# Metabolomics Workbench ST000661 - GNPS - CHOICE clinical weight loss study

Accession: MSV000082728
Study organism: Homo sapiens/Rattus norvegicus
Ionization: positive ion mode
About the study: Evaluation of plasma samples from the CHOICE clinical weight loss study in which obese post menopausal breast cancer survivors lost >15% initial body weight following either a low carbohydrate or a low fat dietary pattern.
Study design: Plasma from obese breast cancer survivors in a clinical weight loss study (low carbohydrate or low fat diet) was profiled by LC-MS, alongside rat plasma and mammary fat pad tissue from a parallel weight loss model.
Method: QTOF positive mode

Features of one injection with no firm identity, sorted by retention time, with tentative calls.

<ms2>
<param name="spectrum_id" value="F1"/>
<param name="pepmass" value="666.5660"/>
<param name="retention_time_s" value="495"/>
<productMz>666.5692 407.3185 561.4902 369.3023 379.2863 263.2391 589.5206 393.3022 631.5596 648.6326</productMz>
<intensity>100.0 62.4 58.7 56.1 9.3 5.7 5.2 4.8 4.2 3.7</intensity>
<annotation>"C40H76NO6+ precursor" "C25H43O4+" "C36H65O4+" "C22H41O4+" "C23H39O4+" "C18H31O+" "C38H69O4+ (C2H7NO2 lost)" "C24H41O4+" "" ""</annotation>
</ms2>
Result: Ion C40H76NO6+, likely [M+NH4]+ of C40H72O6; structure open. (p = 0.82)

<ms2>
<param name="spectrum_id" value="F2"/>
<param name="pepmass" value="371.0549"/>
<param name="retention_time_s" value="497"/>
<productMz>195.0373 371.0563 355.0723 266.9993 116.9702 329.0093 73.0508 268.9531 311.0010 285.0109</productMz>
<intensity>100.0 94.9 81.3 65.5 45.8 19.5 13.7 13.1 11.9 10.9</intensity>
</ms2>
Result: Reads as siloxane background ion. (p = 0.95)

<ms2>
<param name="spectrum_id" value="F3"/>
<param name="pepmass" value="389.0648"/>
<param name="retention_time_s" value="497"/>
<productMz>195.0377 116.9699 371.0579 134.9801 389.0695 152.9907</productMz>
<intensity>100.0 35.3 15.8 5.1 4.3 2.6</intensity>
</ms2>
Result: Possibly a dimer of the ion at 195.0377. Ranked ion formulas (unconfirmed): C19H13F3N2O2P+, score 0.50.

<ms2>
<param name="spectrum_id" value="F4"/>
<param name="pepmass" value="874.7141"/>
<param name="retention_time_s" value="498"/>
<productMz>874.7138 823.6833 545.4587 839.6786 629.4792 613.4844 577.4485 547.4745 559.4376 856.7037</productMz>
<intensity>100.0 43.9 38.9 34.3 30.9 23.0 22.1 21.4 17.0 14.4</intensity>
<annotation>"C53H96NO8+ precursor" "" "C35H61O4+" "C53H91O7+ (H2O + NH3 lost)" "C39H65O6+" "C39H65O5+" "C35H61O6+" "C35H63O4+" "C35H59O5+" "C53H94NO7+ (H2O lost)"</annotation>
</ms2>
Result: The ion is C53H96NO8+. (p = 0.92)

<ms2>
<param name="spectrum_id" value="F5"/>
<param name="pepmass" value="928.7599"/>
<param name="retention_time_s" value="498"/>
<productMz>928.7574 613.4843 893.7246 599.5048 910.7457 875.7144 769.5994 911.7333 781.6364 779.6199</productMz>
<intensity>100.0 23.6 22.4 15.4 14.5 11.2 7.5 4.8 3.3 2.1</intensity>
<annotation>"C57H102NO8+ precursor" "C39H65O5+" "C57H97O7+ (H2O + NH3 lost)" "C39H67O4+" "" "C57H95O6+ (2 H2O + NH3 lost)" "C48H81O7+" "C57H99O8+ (NH3 lost)" "C50H85O6+" ""</annotation>
</ms2>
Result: Tentative composition C57H102NO8+.

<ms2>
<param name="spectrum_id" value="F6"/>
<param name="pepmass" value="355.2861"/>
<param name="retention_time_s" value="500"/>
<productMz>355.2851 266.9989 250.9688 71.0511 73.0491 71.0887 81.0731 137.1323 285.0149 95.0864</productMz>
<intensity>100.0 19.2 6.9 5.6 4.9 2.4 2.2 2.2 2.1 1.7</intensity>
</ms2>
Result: Small ions: 137.1323 C10H17+, 95.0864 C7H11+.

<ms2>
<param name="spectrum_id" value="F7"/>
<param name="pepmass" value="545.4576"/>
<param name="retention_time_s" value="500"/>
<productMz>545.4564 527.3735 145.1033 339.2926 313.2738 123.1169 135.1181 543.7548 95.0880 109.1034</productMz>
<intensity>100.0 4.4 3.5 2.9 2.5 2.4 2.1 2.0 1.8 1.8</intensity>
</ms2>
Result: Tentative composition C35H61O4+.

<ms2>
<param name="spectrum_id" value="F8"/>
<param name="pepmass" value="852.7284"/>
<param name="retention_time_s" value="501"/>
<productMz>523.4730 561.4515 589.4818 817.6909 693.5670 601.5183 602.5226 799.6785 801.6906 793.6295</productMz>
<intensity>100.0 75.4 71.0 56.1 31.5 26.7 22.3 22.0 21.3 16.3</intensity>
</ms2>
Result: Tentative composition C51H98NO8+.

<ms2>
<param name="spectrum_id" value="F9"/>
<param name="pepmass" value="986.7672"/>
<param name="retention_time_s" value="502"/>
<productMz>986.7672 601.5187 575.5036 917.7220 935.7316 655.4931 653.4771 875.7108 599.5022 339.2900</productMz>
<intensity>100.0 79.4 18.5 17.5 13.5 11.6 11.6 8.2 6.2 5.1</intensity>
<annotation>"C59H104NO10+ precursor" "C39H69O4+" "C37H67O4+" "" "" "C41H67O6+" "C41H65O6+" "C57H95O6+" "C39H67O4+" "C21H39O3+"</annotation>
</ms2>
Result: Tentative composition C59H104NO10+.

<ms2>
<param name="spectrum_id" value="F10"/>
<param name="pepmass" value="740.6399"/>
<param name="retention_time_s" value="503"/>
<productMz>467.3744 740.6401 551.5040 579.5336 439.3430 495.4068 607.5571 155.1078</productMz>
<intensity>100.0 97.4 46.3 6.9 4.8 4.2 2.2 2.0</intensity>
<annotation>"C28H51O5+" "C44H86NO7+ precursor" "C35H67O4+" "C37H71O4+" "C26H47O5+" "C30H55O5+" "" ""</annotation>
</ms2>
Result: Tentative composition C44H86NO7+.

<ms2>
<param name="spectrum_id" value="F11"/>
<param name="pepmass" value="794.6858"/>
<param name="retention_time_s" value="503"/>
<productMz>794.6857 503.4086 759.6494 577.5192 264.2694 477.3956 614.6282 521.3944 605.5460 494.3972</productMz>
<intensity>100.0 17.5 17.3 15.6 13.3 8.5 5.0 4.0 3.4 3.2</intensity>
<annotation>"C48H92NO7+ precursor" "" "C48H87O6+ (H2O + NH3 lost)" "C37H69O4+" "C18H34N+" "C30H53O4+" "C42H80NO+" "" "" "C30H54O5+•"</annotation>
</ms2>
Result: The ion is C48H92NO7+. This scan alone may not settle the call. (p = 0.93)

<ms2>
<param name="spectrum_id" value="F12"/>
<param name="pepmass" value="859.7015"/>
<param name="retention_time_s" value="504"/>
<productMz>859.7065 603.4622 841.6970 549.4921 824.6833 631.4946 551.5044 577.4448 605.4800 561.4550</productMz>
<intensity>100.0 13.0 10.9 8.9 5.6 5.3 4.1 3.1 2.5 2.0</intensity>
<annotation>"C53H95O8+ precursor" "C37H63O6+" "C53H93O7+ (H2O lost)" "C35H65O4+" "" "C39H67O6+" "C35H67O4+" "C35H61O6+" "C37H65O6+" "C35H61O5+"</annotation>
</ms2>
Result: Tentative composition C53H95O8+. (p = 0.55)

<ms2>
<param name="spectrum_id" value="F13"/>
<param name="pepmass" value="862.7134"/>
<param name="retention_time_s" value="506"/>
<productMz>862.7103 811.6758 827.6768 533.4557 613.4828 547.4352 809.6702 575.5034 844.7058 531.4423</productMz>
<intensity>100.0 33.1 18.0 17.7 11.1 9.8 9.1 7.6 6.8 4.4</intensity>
<annotation>"C52H96NO8+ precursor" "" "C52H91O7+ (H2O + NH3 lost)" "C34H61O4+" "" "C34H59O5+" "C52H89O6+ (2 H2O + NH3 lost)" "C37H67O4+" "C52H94NO7+ (H2O lost)" "C34H59O4+"</annotation>
</ms2>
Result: Tentative composition C52H96NO8+. (p = 0.51)

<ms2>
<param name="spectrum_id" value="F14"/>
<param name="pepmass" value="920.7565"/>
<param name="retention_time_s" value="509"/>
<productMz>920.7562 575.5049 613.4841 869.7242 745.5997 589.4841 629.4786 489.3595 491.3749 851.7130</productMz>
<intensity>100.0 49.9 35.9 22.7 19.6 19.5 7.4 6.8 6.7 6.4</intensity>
<annotation>"C55H102NO9+ precursor" "C37H67O4+" "" "" "C46H81O7+" "C37H65O5+" "" "C30H49O5+" "C30H51O5+" ""</annotation>
</ms2>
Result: Tentative composition C55H102NO9+.

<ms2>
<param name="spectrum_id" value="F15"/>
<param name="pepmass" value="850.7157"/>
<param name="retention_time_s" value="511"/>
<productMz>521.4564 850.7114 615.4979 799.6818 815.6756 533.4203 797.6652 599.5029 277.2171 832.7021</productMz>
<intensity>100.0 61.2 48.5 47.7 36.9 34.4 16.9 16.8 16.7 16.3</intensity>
<annotation>"C33H61O4+" "C51H96NO8+ precursor" "" "" "C51H91O7+ (H2O + NH3 lost)" "C33H57O5+" "C51H89O6+ (2 H2O + NH3 lost)" "" "C18H29O2+" "C51H94NO7+ (H2O lost)"</annotation>
</ms2>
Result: Ion C51H96NO8+, likely [M+NH4]+ of C51H92O8; structure open. (p = 0.80)
